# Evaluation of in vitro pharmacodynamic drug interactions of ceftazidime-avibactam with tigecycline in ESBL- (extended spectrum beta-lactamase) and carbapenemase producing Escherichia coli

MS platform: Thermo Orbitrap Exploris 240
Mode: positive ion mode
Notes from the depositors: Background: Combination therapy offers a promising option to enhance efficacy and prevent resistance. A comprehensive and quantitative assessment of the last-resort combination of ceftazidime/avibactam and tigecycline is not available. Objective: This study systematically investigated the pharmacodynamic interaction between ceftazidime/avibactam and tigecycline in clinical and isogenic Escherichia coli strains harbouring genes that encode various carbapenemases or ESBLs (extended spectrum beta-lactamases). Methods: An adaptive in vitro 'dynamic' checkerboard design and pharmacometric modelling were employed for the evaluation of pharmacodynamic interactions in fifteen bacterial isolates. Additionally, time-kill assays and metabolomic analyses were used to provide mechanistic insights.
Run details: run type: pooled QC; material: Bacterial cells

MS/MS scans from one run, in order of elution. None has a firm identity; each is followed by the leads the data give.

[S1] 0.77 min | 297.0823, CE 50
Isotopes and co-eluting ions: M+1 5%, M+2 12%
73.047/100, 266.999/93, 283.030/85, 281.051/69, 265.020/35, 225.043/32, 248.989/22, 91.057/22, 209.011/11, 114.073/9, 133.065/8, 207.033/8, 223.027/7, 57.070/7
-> Low-mass fragments fit 57.070 C4H9+.

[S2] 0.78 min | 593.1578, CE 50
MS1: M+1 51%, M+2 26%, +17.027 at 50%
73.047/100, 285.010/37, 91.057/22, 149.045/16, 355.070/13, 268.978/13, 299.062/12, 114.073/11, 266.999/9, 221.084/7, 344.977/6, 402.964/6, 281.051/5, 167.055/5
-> Reads as siloxane background ion.

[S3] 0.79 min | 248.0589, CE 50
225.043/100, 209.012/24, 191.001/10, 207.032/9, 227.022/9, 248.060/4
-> Reads as siloxane background ion.

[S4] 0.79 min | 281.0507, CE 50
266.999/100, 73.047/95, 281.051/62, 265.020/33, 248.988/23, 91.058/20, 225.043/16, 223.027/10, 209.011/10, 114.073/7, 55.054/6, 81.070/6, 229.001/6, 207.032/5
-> Reads as siloxane background ion.

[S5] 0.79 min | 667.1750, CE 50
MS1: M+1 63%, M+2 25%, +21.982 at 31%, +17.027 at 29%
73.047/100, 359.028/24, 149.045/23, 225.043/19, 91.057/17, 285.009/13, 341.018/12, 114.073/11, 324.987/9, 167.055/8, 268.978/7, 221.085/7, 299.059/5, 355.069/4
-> Reads as siloxane background ion.

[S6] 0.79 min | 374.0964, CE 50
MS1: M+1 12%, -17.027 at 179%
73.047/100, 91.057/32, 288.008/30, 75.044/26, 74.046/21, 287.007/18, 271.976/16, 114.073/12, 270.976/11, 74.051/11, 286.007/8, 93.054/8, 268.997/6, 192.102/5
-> Low-mass fragments fit 93.054 C3H9O3+, 75.044 C3H7O2+.

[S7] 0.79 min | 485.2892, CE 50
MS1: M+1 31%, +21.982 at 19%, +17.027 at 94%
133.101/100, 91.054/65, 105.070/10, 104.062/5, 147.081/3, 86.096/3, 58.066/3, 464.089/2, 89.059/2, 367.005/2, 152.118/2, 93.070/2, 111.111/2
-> [M+H]+ of C29H40O6, probably CCCc1ccc(C2OC(C(O)CO)C3OC(c4ccc(CCC)cc4)OC(CCC)C3O2)cc1. Class: Benzene and substituted derivatives.
Annotated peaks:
91.054 C7H7+ benzyl/tropylium
105.070 C8H9+
133.101 C10H13+
Ranked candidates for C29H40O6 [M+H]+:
CCCc1ccc(C2OC(C(O)CO)C3OC(c4ccc(CCC)cc4)OC(CCC)C3O2)cc1 0.86
other 0.14

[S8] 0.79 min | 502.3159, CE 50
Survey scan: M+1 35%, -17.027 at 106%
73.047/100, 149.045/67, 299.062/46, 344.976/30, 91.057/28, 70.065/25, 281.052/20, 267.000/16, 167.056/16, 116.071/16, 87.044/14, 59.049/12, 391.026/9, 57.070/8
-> Low-mass fragments fit 116.071 C5H10NO2+, 87.044 C4H7O2+, 70.065 C4H8N+, 59.049 C3H7O+, 57.070 C4H9+. Possible markers: 70.065 (proline immonium).

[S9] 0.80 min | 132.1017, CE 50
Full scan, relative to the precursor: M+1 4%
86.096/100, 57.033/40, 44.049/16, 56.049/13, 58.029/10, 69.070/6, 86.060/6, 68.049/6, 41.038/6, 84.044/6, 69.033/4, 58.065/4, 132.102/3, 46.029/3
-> [M+H]+ of C6H13NO2; probably Leucine, CC(C)CC(N)C(=O)O or a near isomer.
Annotated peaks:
41.038 C3H5+
44.049 C2H6N+
56.049 C3H6N+
57.033 C3H5O+
58.029 C2H4NO+
68.049 C4H6N+
69.070 C5H9+
84.044 C4H6NO+
86.060 C4H8NO+
86.096 C5H12N+
132.102 C6H14NO2+ precursor
Ranked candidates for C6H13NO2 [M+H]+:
Leucine, CC(C)CC(N)C(=O)O 0.83
other 0.17

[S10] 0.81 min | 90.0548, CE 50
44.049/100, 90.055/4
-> Ion C3H8NO2+, likely [M+H]+ of C3H7NO2; structure open.
Annotated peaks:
44.049 C2H6N+
90.055 C3H8NO2+ precursor
Ranked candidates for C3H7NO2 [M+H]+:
Alanine, CC(N)C(=O)O 0.30
other 0.70

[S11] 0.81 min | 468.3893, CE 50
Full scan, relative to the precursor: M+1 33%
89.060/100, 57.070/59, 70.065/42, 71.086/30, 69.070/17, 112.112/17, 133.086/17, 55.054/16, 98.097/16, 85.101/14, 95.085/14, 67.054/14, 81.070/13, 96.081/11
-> The ion is C24H54NO7+. A better scan would help confirm this.
Annotated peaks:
55.054 C4H7+
57.070 C4H9+
67.054 C5H7+
69.070 C5H9+
71.086 C5H11+
81.070 C6H9+
85.101 C6H13+
95.085 C7H11+

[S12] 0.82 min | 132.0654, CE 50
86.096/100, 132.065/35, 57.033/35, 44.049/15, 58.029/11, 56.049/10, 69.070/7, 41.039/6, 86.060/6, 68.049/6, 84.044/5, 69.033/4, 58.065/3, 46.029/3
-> The ion is C5H10NO3+. Much of the strong signal is not assigned to this ion. The spectrum may be mixed.

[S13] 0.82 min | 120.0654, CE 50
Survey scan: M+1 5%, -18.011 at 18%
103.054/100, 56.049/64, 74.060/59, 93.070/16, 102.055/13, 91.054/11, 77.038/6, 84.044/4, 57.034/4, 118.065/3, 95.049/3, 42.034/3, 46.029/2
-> The ion is C4H10NO3+.
Annotated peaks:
56.049 C3H6N+
57.034 C3H5O+
74.060 C3H8NO+
84.044 C4H6NO+
102.055 C4H8NO2+

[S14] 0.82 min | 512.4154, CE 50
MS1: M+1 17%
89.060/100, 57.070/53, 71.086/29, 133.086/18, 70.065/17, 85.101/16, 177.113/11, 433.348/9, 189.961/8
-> [M+NH4]+ of C26H54O8; a weak lead is Dodecylheptaglycol, CCCCCCCCCCCCOCCOCCOCCOCCOCCOCCOCCO or something close to it. Class: Organooxygen compounds.
Annotated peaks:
57.070 C4H9+
71.086 C5H11+
85.101 C6H13+
89.060 C4H9O2+
133.086 C6H13O3+
Ranked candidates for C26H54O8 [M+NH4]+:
Dodecylheptaglycol, CCCCCCCCCCCCOCCOCCOCCOCCOCCOCCOCCO 0.51
other 0.49

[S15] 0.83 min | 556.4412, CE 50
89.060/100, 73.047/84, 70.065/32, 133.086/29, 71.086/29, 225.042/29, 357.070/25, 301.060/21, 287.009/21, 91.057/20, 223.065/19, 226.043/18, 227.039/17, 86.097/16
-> The ion is C28H62NO9+. The spectrum may be mixed.

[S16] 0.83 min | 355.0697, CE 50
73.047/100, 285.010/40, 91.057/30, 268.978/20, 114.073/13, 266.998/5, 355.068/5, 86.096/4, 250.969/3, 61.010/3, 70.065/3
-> Reads as siloxane background ion.

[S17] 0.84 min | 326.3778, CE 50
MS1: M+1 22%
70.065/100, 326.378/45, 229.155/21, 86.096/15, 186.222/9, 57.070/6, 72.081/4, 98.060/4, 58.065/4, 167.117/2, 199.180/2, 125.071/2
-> The ion is C22H48N+.

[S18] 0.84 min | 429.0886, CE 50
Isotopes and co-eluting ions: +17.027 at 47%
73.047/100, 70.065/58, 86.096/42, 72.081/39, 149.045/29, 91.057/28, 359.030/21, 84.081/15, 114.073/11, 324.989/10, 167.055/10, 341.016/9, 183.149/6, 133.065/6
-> Reads as siloxane background ion. A better scan would help confirm this.

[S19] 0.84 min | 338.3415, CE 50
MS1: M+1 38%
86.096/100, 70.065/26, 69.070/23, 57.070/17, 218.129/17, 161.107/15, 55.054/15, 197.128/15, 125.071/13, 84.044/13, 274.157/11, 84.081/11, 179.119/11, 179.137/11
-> Ion C22H44NO+, likely [M+H]+ of C22H43NO; structure open.
Annotated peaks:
55.054 C4H7+
57.070 C4H9+
69.070 C5H9+
70.065 C4H8N+
84.044 C4H6NO+
84.081 C5H10N+
86.096 C5H12N+

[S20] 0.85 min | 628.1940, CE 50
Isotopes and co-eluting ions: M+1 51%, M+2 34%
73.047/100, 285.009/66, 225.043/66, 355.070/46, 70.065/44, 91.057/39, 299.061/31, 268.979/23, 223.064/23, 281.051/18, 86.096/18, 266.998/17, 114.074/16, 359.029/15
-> Low-mass fragments fit 86.096 C5H12N+, 70.065 C4H8N+. Possible markers: 86.096 (leucine or isoleucine immonium), 70.065 (proline immonium).

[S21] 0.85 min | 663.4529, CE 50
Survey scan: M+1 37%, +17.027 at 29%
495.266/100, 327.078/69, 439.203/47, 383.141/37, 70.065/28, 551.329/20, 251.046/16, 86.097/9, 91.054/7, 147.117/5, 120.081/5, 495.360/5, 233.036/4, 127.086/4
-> Low-mass fragments fit 120.081 C8H10N+, 91.054 C7H7+, 86.097 C5H12N+, 70.065 C4H8N+. Possible markers: 70.065 (proline immonium).

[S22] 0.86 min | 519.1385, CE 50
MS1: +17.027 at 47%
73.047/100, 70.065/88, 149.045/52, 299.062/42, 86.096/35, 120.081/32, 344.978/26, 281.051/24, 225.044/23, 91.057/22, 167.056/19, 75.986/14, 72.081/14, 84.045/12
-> Low-mass fragments fit 167.056 C6H7N4O2+, 149.045 C5H9O5+, 120.081 C8H10N+, 86.096 C5H12N+, 84.045 C4H6NO+, 72.081 C4H10N+, 70.065 C4H8N+. Possible markers: 120.081 (phenylalanine immonium), 86.096 (leucine or isoleucine immonium), 70.065 (proline immonium).

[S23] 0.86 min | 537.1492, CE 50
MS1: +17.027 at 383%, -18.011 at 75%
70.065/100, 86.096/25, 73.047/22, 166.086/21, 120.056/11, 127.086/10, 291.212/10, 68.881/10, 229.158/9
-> Reads as siloxane background ion. A better scan would help confirm this.

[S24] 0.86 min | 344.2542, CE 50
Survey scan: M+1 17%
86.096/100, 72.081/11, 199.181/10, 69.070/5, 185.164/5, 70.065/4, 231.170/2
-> [M+H]+ of C17H33N3O4; a weak lead is Leu-Ile-Val, CCC(C)C(NC(=O)C(N)CC(C)C)C(=O)NC(C(=O)O)C(C)C or something close to it.
Annotated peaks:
69.070 C5H9+
72.081 C4H10N+
86.096 C5H12N+
185.164 C10H21N2O+
199.181 C11H23N2O+
Ranked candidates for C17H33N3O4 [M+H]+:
Ile-Ile-Val, CCC(C)C(N)C(=O)NC(C(=O)NC(C(=O)O)C(C)C)C(C)CC 0.18
Leu-Ile-Val, CCC(C)C(NC(=O)C(N)CC(C)C)C(=O)NC(C(=O)O)C(C)C 0.07
Ile-Leu-Val, CCC(C)C(N)C(=O)NC(CC(C)C)C(=O)NC(C(=O)O)C(C)C 0.07
Leu-Leu-Val, CC(C)CC(N)C(=O)NC(CC(C)C)C(=O)NC(C(=O)O)C(C)C 0.05
other 0.63

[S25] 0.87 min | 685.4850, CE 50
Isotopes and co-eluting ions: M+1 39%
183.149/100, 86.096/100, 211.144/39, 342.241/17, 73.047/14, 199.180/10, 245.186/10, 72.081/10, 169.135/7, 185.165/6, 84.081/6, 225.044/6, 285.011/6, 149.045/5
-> Low-mass fragments fit 149.045 C5H9O5+, 86.096 C5H12N+, 84.081 C5H10N+, 72.081 C4H10N+. Possible markers: 86.096 (leucine or isoleucine immonium). Ranked ion formulas (unconfirmed): C33H69N2O12+ (88% of fragment height).

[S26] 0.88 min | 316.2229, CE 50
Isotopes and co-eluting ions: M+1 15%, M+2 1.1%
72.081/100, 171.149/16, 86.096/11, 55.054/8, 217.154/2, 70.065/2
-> [M+H]+ of C15H29N3O4; probably CC(C)C(N)C(=O)NC(C(=O)NC(C(=O)O)C(C)C)C(C)C or a near isomer.
Annotated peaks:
55.054 C4H7+
72.081 C4H10N+
86.096 C5H12N+
171.149 C9H19N2O+
Ranked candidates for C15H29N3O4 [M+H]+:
CC(C)C(N)C(=O)NC(C(=O)NC(C(=O)O)C(C)C)C(C)C 0.77
other 0.23

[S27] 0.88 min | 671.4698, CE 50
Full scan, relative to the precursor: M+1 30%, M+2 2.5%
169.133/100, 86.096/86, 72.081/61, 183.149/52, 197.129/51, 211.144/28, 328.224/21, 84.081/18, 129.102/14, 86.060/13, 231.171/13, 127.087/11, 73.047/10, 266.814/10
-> Low-mass fragments fit 169.133 C9H17N2O+, 129.102 C6H13N2O+, 86.096 C5H12N+, 86.060 C4H8NO+, 84.081 C5H10N+, 72.081 C4H10N+. Possible markers: 86.096 (leucine or isoleucine immonium), 84.081 (lysine or pipecolate immonium). Ranked ion formulas (unconfirmed): C33H63N6O8+ (81% of fragment height).

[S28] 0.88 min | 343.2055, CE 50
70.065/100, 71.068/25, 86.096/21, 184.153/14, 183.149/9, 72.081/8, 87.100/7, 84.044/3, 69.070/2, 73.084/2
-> Ion C16H28N3O5+, likely [M+H]+ of C16H27N3O5; structure open. The selected precursor is its M+1 isotope peak. The spectrum may be mixed.

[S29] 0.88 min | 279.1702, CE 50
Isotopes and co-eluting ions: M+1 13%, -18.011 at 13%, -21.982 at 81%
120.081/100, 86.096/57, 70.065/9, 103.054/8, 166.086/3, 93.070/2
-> [M+H]+ of C15H22N2O3; a weak lead is H-Leu-Phe-OH, CC(C)CC(N)C(=O)NC(Cc1ccccc1)C(=O)O or something close to it. Class: Carboxylic acids and derivatives.
Annotated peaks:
70.065 C4H8N+
86.096 C5H12N+
103.054 C8H7+
120.081 C8H10N+
Ranked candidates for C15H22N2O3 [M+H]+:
H-Leu-Phe-OH, CC(C)CC(N)C(=O)NC(Cc1ccccc1)C(=O)O 0.16
Phenylalanylisoleucine, CCC(C)C(NC(=O)C(N)Cc1ccccc1)C(=O)O 0.11
H-Ile-Phe, CCC(C)C(N)C(=O)NC(Cc1ccccc1)C(=O)O 0.08
H-Phe-Leu-OH, CC(C)CC(NC(=O)C(N)Cc1ccccc1)C(=O)O 0.03
other 0.62
